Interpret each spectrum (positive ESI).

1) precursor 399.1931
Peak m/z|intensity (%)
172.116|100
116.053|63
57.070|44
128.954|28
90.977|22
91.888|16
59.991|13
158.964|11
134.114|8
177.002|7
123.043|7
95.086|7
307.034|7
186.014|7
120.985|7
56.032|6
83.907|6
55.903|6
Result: Low-mass fragments fit 95.086 C7H11+, 57.070 C4H9+. No confident formula. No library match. RT = 7.8 min

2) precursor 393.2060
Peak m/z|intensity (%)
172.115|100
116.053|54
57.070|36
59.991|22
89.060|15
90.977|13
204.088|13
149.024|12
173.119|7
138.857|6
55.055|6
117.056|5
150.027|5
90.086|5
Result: Ion C18H37N2OS3+, likely [M+H]+ of C18H36N2OS3; structure open. Confidence 0.86. RT = 7.8 min.
Peak assignments: 204.088 = C9H18NS2+ | 172.115 = C9H18NS+ | 116.053 = C5H10NS+ | 59.991 = CH2NS+ | 57.070 = C4H9+ | 55.055 = C4H7+
Possible structures for C18H36N2OS3 [M+H]+ (probability): CCCCN(CCCC)C(=O)SSC(=S)N(CCCC)CCCC (in silico), p=0.16 | CCCCN(CCCC)C(=S)S(=O)C(=S)N(CCCC)CCCC (in silico), p=0.03 | not listed, p=0.81

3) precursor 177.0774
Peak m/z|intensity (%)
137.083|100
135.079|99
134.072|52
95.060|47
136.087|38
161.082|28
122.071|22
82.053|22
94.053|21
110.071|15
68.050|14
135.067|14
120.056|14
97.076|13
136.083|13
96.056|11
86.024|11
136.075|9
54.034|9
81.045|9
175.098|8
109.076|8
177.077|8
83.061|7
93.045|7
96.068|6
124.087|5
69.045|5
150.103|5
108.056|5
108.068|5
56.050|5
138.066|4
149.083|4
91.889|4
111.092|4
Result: Ion formula probably C8H9N4O+. Confidence 0.85. RT = 7.8 min.
Peak assignments: 177.077 = precursor | 138.066 = C6H8N3O+ (C2HN lost) | 135.079 = C7H9N3+• | 135.067 = C6H7N4+ (C2H2O lost) | 134.072 = C7H8N3+ (HNCO lost) | 122.071 = C6H8N3+ (C2HNO lost) | 120.056 = C6H6N3+ (C2H3NO lost) | 110.071 = C5H8N3+ (C3HNO lost) | 109.076 = C6H9N2+ (C2N2O lost) | 108.056 = C5H6N3+ (C3H3NO lost) | 96.056 = C4H6N3+ (C4H3NO lost) | 95.060 = C5H7N2+ (C3H2N2O lost) | 94.053 = C5H6N2+• | 93.045 = C5H5N2+ (C3H4N2O lost) | 83.061 = C4H7N2+ (C4H2N2O lost) | 81.045 = C4H5N2+ (C4H4N2O lost) | 69.045 = C3H5N2+ | 68.050 = C4H6N+ | 56.050 = C3H6N+ | 54.034 = C3H4N+

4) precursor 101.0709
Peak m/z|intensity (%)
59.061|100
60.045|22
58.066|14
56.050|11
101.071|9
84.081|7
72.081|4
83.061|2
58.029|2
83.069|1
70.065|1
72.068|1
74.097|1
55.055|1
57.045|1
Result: Ion C4H9N2O+, likely [M+H]+ of C4H8N2O; structure open. Confidence 0.81. RT = 8.1 min.
Peak assignments: 101.071 = precursor | 60.045 = C2H6NO+ (C2H3N lost) | 59.061 = C2H7N2+ (C2H2O lost) | 58.066 = C3H8N+ (HNCO lost) | 56.050 = C3H6N+ (CH3NO lost)

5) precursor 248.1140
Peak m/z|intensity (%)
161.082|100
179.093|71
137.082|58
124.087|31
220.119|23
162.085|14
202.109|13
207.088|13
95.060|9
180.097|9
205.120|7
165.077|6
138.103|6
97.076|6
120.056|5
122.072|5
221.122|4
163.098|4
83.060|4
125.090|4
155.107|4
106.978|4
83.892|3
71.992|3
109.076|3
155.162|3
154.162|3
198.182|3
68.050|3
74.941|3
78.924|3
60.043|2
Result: Ion formula probably C11H14N5O2+. Confidence 0.61. RT = 8.2 min.
Peak assignments: 220.119 = C10H14N5O+ (CO lost) | 207.088 = C9H11N4O2+ (C2H3N lost) | 202.109 = C10H12N5+ (CH2O2 lost) | 179.093 = C8H11N4O+ (C3H3NO lost) | 165.077 = C7H9N4O+ (C4H5NO lost) | 163.098 = C8H11N4+ (C3H3NO2 lost) | 161.082 = C8H9N4+ (C3H5NO2 lost) | 138.103 = C7H12N3+ | 137.082 = C6H9N4+ | 124.087 = C6H10N3+ | 122.072 = C6H8N3+ | 120.056 = C6H6N3+ | 97.076 = C5H9N2+ | 95.060 = C5H7N2+ | 83.060 = C4H7N2+

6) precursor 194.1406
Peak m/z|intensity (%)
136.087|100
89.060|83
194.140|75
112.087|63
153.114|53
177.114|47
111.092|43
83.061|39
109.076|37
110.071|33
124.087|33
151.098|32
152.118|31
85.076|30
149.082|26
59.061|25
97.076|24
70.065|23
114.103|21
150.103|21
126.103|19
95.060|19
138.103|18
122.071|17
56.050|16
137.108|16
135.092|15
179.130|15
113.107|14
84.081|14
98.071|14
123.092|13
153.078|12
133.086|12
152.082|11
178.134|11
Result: Ion formula C9H16N5+; adduct and structure open. This scan alone may not settle the call. Confidence 0.93. RT = 8.2 min.
Peak assignments: 194.140 = precursor | 153.114 = C7H13N4+ (C2H3N lost) | 152.118 = C8H14N3+ (CH2N2 lost) | 151.098 = C7H11N4+ (C2H5N lost) | 150.103 = C8H12N3+ (CH4N2 lost) | 149.082 = C7H9N4+ (C2H7N lost) | 138.103 = C7H12N3+ (C2H4N2 lost) | 137.108 = C8H13N2+ (CH3N3 lost) | 136.087 = C7H10N3+ (C2H6N2 lost) | 135.092 = C8H11N2+ (CH5N3 lost) | 126.103 = C6H12N3+ (C3H4N2 lost) | 124.087 = C6H10N3+ (C3H6N2 lost) | 123.092 = C7H11N2+ (C2H5N3 lost) | 122.071 = C6H8N3+ (C3H8N2 lost) | 114.103 = C5H12N3+ (C4H4N2 lost) | 113.107 = C6H13N2+ (C3H3N3 lost) | 112.087 = C5H10N3+ (C4H6N2 lost) | 111.092 = C6H11N2+ (C3H5N3 lost) | 110.071 = C5H8N3+ (C4H8N2 lost) | 109.076 = C6H9N2+ (C3H7N3 lost) | 98.071 = C4H8N3+ (C5H8N2 lost) | 97.076 = C5H9N2+ (C4H7N3 lost) | 95.060 = C5H7N2+ (C4H9N3 lost) | 85.076 = C4H9N2+ | 84.081 = C5H10N+ | 83.061 = C4H7N2+ | 70.065 = C4H8N+ | 59.061 = C2H7N2+ | 56.050 = C3H6N+

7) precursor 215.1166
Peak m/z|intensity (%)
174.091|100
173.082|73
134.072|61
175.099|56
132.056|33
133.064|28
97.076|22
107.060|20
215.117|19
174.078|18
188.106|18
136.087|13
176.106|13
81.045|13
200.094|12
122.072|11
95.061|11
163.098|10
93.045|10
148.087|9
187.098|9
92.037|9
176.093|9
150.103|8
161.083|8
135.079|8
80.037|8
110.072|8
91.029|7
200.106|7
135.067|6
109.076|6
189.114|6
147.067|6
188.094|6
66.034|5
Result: Losses from the precursor: HCN to 188.106. Low-mass fragments fit 109.076 C6H9N2+, 107.060 C6H7N2+, 97.076 C5H9N2+, 95.061 C5H7N2+, 93.045 C5H5N2+, 91.029 C5H3N2+, 81.045 C4H5N2+, 66.034 C4H4N+. No confident formula. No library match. RT = 8.3 min

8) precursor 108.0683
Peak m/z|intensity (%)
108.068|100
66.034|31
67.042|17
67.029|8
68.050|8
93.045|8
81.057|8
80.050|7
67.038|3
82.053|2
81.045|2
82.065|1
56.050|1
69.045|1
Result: Losses from the precursor: HCN to 81.057. Low-mass fragments fit 93.045 C5H5N2+, 81.045 C4H5N2+, 80.050 C5H6N+, 68.050 C4H6N+, 67.029 C3H3N2+, 66.034 C4H4N+. No confident formula. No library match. RT = 8.4 min

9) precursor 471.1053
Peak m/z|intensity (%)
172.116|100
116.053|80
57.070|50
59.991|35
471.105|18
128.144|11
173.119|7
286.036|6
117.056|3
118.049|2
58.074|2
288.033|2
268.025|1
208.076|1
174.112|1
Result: Likely aluminium adduct ion: AlC17H25O12Na+. Confidence 0.61. RT = 8.4 min

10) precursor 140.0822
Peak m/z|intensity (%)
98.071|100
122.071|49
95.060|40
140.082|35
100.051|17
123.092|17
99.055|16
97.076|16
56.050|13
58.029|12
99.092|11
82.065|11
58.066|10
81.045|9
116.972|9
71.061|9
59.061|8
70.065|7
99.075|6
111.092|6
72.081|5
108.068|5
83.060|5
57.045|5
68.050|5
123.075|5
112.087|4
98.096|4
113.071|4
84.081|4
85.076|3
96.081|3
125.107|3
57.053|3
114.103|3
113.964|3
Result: Ion C6H10N3O+, likely [M+H]+ of C6H9N3O; structure open. Confidence 0.84. RT = 8.5 min.
Peak assignments: 140.082 = precursor | 122.071 = C6H8N3+ (H2O lost) | 112.087 = C5H10N3+ (CO lost) | 100.051 = C3H6N3O+ (C3H4 lost) | 99.055 = C4H7N2O+ (C2H3N lost) | 98.071 = C4H8N3+ (C2H2O lost) | 97.076 = C5H9N2+ (HNCO lost) | 95.060 = C5H7N2+ (CH3NO lost) | 83.060 = C4H7N2+ (C2H3NO lost) | 82.065 = C5H8N+ (CH2N2O lost) | 81.045 = C4H5N2+ (C2H5NO lost) | 72.081 = C4H10N+ (C2N2O lost) | 71.061 = C3H7N2+ (C3H3NO lost) | 70.065 = C4H8N+ (C2H2N2O lost) | 68.050 = C4H6N+ (C2H4N2O lost) | 59.061 = C2H7N2+ (C4H3NO lost) | 58.066 = C3H8N+ (C3H2N2O lost) | 58.029 = C2H4NO+ (C4H6N2 lost) | 57.045 = C2H5N2+ (C4H5NO lost) | 56.050 = C3H6N+ (C3H4N2O lost)

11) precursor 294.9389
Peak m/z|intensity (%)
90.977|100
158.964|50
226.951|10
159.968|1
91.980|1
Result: Reads as inorganic or metal-containing ion. Confidence 0.80. RT = 8.6 min

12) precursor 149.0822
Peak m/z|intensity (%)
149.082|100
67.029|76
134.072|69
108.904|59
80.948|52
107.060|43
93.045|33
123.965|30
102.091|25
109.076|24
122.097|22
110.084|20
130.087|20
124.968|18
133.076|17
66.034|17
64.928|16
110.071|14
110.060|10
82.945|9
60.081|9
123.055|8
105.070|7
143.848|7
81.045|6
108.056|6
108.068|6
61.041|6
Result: Ion formula probably C7H9N4+. RT = 8.6 min

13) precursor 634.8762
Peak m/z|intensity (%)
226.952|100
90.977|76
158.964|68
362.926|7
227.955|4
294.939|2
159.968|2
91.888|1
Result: Reads as inorganic or metal-containing ion. Confidence 0.80. RT = 8.7 min

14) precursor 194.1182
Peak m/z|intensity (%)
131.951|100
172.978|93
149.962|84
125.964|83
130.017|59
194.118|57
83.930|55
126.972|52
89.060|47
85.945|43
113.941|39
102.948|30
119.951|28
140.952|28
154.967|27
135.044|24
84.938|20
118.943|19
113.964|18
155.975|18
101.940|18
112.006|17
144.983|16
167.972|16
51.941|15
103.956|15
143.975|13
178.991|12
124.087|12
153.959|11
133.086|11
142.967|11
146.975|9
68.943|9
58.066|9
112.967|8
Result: Reads as inorganic or metal-containing ion. Confidence 0.80. RT = 8.7 min

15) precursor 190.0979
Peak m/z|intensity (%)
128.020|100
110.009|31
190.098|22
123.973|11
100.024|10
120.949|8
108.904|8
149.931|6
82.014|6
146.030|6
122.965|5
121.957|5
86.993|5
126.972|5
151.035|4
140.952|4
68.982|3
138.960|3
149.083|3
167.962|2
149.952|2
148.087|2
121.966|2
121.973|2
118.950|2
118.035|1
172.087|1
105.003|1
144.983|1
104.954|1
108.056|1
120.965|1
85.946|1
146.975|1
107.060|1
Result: Ion formula probably C10H12N3O+. The call may need more than this one scan. Much of the strong signal is not assigned to this ion. RT = 8.7 min

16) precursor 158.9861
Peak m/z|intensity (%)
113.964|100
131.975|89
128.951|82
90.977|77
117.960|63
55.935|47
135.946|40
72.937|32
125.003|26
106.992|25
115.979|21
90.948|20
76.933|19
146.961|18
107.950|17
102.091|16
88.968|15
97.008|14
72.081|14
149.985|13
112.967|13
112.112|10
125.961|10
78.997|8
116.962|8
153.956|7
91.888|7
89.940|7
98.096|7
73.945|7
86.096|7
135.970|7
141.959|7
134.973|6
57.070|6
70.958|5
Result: Reads as inorganic or metal-containing ion. Confidence 0.80. RT = 8.7 min

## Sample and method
MS platform: Q Exactive
Study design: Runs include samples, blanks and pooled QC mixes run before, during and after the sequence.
Project: Laboratory UC Berkeley Metabolomics
Tags: metabolomics, LC/MS
